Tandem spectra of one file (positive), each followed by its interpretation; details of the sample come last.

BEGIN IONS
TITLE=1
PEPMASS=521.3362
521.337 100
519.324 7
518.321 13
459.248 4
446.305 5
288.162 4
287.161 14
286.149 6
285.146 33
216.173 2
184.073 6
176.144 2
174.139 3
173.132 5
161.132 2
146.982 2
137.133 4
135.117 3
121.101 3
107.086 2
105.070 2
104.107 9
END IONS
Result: Precursor loses C2H5NO2 to 446.305. Small ions: 173.132 C13H17+, 161.132 C12H17+, 137.133 C10H17+, 107.086 C8H11+, 105.070 C8H9+, 104.107 C5H14NO+. Retention 9.9 min.

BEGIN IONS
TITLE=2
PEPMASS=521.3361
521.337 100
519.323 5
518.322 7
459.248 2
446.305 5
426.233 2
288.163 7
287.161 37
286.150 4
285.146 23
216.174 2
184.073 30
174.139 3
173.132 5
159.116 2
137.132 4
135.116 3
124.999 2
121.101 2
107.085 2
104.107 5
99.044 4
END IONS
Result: Precursor loses C2H5NO2 to 446.305. Small ions: 173.132 C13H17+, 137.132 C10H17+, 107.085 C8H11+, 104.107 C5H14NO+, 99.044 C5H7O2+. Retention 9.9 min.

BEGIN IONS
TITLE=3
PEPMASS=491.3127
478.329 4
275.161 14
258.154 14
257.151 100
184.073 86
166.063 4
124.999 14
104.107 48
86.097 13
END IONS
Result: Small ions: 104.107 C5H14NO+, 86.097 C5H12N+. Retention 9.9 min.

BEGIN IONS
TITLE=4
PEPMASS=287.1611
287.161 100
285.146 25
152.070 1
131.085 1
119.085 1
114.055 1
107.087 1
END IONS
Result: Ion C16H24NaO3+, likely [M+Na]+ of C16H24O3; structure open. Retention 10.0 min.

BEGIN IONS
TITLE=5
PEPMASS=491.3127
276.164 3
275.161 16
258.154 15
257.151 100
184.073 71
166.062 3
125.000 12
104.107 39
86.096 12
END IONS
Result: Small ions: 104.107 C5H14NO+, 86.096 C5H12N+. Retention 10.0 min.

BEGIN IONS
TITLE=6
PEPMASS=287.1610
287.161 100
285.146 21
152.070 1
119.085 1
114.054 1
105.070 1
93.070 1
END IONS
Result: Ion C16H24NaO3+, likely [M+Na]+ of C16H24O3; structure open. Retention 10.0 min.

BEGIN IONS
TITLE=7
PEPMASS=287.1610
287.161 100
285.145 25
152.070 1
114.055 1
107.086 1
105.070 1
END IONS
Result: Ion C16H24NaO3+, likely [M+Na]+ of C16H24O3; structure open. Retention 10.0 min.

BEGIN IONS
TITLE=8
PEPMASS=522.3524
522.351 24 C26H53NO7P+ (precursor)
426.233 3
288.164 17
287.161 100 C11H28O6P+
285.146 8 C11H26O6P+
185.076 4
184.073 71 C5H15NO4P+
124.999 5 C2H6O4P+
99.044 5 C5H7O2+
86.097 4 C5H12N+
END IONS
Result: Tentative composition C26H53NO7P+. Retention 10.1 min.

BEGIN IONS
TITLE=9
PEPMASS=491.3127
462.319 8
461.316 34
433.321 5
433.285 10
429.289 6
275.161 14 C15H24NaO3+
258.154 15
257.150 100 C15H22NaO2+
184.073 10
104.107 6
END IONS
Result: Composition C30H44NaO4+; not identified further. A better scan would help confirm this. Retention 10.1 min.

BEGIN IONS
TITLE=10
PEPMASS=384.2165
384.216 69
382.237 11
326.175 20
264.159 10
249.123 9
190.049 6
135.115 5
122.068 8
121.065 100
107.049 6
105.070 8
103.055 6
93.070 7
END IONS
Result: Small ions: 121.065 C8H9O+, 105.070 C8H9+, 93.070 C7H9+. Retention 10.1 min.

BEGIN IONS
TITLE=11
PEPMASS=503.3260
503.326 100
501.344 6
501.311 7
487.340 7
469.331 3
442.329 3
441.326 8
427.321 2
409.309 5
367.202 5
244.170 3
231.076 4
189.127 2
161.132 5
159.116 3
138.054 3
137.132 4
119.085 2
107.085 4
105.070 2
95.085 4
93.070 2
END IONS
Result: Small ions: 161.132 C12H17+, 159.116 C12H15+, 137.132 C10H17+, 119.085 C9H11+, 107.085 C8H11+, 105.070 C8H9+, 95.085 C7H11+, 93.070 C7H9+. Retention 10.1 min.

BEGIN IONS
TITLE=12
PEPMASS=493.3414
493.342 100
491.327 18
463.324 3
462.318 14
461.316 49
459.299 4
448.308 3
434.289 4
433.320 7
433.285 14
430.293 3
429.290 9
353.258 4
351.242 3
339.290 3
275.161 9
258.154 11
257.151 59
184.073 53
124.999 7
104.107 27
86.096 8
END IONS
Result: Precursor loses CH4O to 461.316, C2H4O2 to 433.320. Small ions: 104.107 C5H14NO+, 86.096 C5H12N+. Retention 10.1 min.

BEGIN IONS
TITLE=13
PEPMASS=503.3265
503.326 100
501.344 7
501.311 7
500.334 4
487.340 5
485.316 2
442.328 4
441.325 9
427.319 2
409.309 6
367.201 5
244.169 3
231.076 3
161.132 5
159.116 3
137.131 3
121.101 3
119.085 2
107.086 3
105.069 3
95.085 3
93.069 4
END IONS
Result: Precursor loses H2O to 485.316. Small ions: 161.132 C12H17+, 159.116 C12H15+, 119.085 C9H11+, 107.086 C8H11+, 105.069 C8H9+, 95.085 C7H11+, 93.069 C7H9+. Retention 10.2 min.

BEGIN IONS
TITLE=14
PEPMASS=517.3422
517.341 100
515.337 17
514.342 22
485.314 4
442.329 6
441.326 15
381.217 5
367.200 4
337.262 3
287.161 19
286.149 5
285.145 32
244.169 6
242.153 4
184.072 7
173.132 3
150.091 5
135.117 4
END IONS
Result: Precursor loses CH4O to 485.314. Small ions: 173.132 C13H17+, 150.091 C9H12NO+. Retention 10.2 min.

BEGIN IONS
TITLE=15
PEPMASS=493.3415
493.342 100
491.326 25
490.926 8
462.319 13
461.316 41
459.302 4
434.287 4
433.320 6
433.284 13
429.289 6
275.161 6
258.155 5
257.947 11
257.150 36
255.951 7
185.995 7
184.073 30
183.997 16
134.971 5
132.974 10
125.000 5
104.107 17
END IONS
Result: Precursor loses CH4O to 461.316, C2H4O2 to 433.320. Small ions: 104.107 C5H14NO+. Retention 10.2 min.

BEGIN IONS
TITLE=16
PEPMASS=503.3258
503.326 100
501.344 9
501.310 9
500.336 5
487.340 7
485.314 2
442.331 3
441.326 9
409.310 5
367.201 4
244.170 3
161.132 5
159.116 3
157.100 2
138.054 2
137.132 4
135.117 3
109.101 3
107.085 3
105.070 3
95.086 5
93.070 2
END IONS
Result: Precursor loses H2O to 485.314. Small ions: 161.132 C12H17+, 159.116 C12H15+, 157.100 C12H13+, 137.132 C10H17+, 109.101 C8H13+, 107.085 C8H11+, 105.070 C8H9+, 95.086 C7H11+, 93.070 C7H9+. Retention 10.2 min.

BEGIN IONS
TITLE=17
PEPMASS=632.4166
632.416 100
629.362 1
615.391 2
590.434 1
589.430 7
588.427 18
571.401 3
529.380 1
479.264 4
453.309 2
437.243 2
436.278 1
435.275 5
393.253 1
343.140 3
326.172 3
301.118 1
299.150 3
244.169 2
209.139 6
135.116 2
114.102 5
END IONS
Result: Precursor loses CO2 to 588.427. Small ions: 114.102 C5H12N3+. Retention 10.2 min.

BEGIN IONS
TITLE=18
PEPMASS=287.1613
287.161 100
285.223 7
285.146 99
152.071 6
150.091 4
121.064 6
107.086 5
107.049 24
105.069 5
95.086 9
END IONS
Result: Ion C16H24NaO3+, likely [M+Na]+ of C16H24O3; structure open. Retention 10.2 min.

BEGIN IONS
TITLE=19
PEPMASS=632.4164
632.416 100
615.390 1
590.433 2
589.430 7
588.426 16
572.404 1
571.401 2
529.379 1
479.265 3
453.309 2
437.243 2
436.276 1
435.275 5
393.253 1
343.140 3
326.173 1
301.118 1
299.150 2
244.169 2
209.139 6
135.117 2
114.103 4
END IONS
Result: Precursor loses CO2 to 588.426. Retention 10.2 min.

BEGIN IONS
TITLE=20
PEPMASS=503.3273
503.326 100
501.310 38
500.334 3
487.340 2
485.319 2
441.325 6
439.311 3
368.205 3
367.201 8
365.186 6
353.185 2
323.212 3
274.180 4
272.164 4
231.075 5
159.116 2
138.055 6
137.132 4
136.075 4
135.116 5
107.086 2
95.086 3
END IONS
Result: Small ions: 159.116 C12H15+, 138.055 C7H8NO2+, 137.132 C10H17+, 107.086 C8H11+, 95.086 C7H11+. Tentative formulas, best first: C32H43N2O3+ 0.35. Retention 10.2 min.

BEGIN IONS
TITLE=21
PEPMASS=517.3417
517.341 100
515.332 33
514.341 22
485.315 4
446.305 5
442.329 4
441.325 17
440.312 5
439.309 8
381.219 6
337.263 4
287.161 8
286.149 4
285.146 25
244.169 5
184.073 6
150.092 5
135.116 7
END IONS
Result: Precursor loses CH4O to 485.315. Small ions: 150.092 C9H12NO+. Retention 10.2 min.

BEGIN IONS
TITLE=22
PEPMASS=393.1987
393.199 81 C24H29N2OS+ (precursor)
205.078 22 C11H13N2S+
190.048 5
189.055 11
188.052 100 C11H10NS+
120.081 5 C8H10N+
105.070 12 C8H9+
92.058 4
91.054 47 C7H7+
END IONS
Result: Tentative composition C24H29N2OS+. Retention 10.3 min.

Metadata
Organism: Dysidea (sponge)
Study design: Marine sponges of many genera from several tropical locations were profiled by LC-MS/MS to study bromotyrosine alkaloids and their link to the microbiome. The design is observational, comparing sponge genera, with technical replicate injections per specimen.
Sample: setting: Solomon Islands; method: C18 reversed phase, positive ESI, Bruker ImpactII Qq-TOF; material: frozen sponge tissue; extract: dichloromethane-methanol (1:1)
Project: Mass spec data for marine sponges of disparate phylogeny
Tags: Marine sponge, Natural products
Accession: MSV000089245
